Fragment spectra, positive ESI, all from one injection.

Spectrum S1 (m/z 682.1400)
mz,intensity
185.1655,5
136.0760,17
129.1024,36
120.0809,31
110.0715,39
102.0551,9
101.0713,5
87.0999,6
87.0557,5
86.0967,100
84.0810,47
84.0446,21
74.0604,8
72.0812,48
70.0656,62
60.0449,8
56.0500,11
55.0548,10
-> Low-mass fragments fit 86.0967 C5H12N+, 72.0812 C4H10N+, 70.0656 C4H8N+. Possible markers: 86.0967 (leucine or isoleucine immonium), 70.0656 (proline immonium). RT = 269 s

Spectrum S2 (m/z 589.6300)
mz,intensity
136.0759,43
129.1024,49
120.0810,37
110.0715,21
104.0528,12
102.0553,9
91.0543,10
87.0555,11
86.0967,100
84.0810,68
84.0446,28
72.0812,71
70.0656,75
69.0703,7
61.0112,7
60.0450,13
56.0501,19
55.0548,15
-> Low-mass fragments fit 86.0967 C5H12N+, 72.0812 C4H10N+, 70.0656 C4H8N+. Possible markers: 86.0967 (leucine or isoleucine immonium), 70.0656 (proline immonium). RT = 270 s

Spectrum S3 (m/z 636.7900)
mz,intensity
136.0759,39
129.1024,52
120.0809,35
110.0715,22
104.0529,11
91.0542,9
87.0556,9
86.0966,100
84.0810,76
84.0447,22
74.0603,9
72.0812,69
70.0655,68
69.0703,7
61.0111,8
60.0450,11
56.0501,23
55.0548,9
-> Low-mass fragments fit 86.0966 C5H12N+, 84.0810 C5H10N+, 72.0812 C4H10N+. Possible markers: 86.0966 (leucine or isoleucine immonium), 84.0810 (lysine or pipecolate immonium). RT = 270 s

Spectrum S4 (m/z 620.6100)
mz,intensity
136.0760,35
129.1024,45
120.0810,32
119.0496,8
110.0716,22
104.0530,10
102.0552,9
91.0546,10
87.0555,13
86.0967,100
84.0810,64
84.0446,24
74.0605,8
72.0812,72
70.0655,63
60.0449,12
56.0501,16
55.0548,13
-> Low-mass fragments fit 86.0967 C5H12N+, 84.0810 C5H10N+, 72.0812 C4H10N+. Possible markers: 86.0967 (leucine or isoleucine immonium), 84.0810 (lysine or pipecolate immonium). Tentative formulas, best first: C39H78N3O2+ (91% of fragment height). RT = 272 s

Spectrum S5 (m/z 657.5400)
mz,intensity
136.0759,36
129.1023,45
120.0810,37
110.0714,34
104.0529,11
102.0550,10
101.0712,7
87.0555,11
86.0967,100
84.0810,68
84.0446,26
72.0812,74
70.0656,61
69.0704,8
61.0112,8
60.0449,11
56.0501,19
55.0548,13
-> Low-mass fragments fit 86.0967 C5H12N+, 84.0810 C5H10N+, 72.0812 C4H10N+. Possible markers: 86.0967 (leucine or isoleucine immonium), 84.0810 (lysine or pipecolate immonium). Tentative formulas, best first: C37H73N2O7+ (88% of fragment height). RT = 274 s

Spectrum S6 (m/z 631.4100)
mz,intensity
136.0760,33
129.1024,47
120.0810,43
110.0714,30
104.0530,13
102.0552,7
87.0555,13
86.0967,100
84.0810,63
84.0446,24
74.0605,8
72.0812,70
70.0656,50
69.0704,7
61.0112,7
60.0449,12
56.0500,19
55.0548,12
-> Low-mass fragments fit 86.0967 C5H12N+, 84.0810 C5H10N+, 72.0812 C4H10N+. Possible markers: 86.0967 (leucine or isoleucine immonium), 84.0810 (lysine or pipecolate immonium). Tentative formulas, best first: C39H55N2O5+ (85% of fragment height). RT = 275 s

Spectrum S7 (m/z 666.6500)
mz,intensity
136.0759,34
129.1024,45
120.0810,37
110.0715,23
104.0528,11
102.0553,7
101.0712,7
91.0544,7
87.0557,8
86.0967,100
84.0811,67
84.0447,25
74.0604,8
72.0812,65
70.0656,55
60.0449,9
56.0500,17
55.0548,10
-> Low-mass fragments fit 86.0967 C5H12N+, 84.0811 C5H10N+, 72.0812 C4H10N+. Possible markers: 86.0967 (leucine or isoleucine immonium), 84.0811 (lysine or pipecolate immonium). RT = 288 s

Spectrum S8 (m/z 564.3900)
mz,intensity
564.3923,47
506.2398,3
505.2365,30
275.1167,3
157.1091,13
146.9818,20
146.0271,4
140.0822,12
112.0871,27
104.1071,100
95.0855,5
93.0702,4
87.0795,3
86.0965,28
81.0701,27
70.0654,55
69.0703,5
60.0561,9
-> Low-mass fragments fit 104.1071 C5H14NO+, 86.0965 C5H12N+, 70.0654 C4H8N+. Possible markers: 104.1071 (choline), 86.0965 (leucine or isoleucine immonium), 70.0654 (proline immonium). RT = 346 s

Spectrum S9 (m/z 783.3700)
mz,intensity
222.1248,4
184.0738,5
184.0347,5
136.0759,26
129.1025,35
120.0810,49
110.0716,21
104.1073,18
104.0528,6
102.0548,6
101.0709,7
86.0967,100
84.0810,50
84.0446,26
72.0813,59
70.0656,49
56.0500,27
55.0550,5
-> Low-mass fragments fit 86.0967 C5H12N+, 84.0810 C5H10N+, 72.0813 C4H10N+. Possible markers: 84.0810 (lysine or pipecolate immonium). RT = 360 s

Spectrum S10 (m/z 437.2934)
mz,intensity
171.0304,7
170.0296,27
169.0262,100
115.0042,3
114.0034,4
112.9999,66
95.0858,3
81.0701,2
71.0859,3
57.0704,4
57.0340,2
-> Best ion formula, uncertain: C22H47O4P2+. May be an in-source fragment. Much of the strong signal is not assigned to this ion. RT = 499 s

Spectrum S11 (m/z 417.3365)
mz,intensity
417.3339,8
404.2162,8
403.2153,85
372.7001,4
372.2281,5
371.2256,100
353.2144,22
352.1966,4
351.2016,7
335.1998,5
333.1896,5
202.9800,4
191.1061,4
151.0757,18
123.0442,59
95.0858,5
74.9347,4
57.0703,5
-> Best ion formula, uncertain: C27H45O3+. Much of the strong signal is not assigned to this ion. RT = 530 s

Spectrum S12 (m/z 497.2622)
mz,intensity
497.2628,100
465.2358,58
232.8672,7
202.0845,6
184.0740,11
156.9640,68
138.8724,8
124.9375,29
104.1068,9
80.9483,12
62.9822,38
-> Losses from the precursor: CH4O to 465.2358. Low-mass fragments fit 104.1068 C5H14NO+. RT = 705 s

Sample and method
Source: Mus musculus
Mass spectrometer: Q Exactive
Material: jejunum
Extract: methanol-water (1:1)
Method: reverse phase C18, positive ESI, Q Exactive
Data set: ABX 3D Mouse Plates 1-16
Tags: 3DMouse
